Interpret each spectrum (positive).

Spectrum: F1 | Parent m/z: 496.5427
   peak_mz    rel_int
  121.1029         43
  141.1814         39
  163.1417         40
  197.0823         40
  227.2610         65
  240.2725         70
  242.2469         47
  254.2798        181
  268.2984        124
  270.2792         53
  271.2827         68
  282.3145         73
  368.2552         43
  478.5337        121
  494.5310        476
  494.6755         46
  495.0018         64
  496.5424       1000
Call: Best ion formula, uncertain: C33H70NO+. A better scan would help confirm this. RT = 11.3 min

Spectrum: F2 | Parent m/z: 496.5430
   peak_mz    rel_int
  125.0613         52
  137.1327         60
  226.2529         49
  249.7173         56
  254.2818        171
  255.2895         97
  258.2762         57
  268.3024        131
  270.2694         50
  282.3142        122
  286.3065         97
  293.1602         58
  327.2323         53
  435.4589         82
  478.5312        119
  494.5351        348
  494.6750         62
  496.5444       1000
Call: Best ion formula, uncertain: C33H70NO+. A better scan would help confirm this. RT = 11.3 min

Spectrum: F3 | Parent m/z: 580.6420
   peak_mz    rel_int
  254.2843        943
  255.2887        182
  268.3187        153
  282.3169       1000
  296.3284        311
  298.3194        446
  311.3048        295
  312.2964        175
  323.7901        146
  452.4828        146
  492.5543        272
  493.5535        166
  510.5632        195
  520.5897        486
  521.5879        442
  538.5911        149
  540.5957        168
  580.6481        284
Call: Best ion formula, uncertain: C39H82NO+. A better scan would help confirm this. RT = 11.9 min

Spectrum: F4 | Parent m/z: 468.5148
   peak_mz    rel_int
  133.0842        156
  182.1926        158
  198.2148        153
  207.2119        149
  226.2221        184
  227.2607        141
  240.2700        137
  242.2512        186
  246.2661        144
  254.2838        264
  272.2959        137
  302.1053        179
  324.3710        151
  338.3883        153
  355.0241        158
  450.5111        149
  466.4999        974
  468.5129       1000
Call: Best ion formula, uncertain: C31H66NO+. RT = 12.6 min

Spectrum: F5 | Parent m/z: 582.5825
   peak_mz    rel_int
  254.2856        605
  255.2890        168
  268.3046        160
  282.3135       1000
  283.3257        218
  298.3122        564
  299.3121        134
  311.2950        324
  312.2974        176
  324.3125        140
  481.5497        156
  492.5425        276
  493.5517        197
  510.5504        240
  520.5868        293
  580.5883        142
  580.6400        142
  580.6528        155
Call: Best ion formula, uncertain: C37H76NO3+. RT = 12.7 min

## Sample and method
Species named by the depositors: Pseudomonas aeruginosa group
Acquired on: maXis
Material: sputum culture in artificial CF medium
Health: cystic fibrosis
Setting: pH 5.5
Study: WinCF pH Experiments
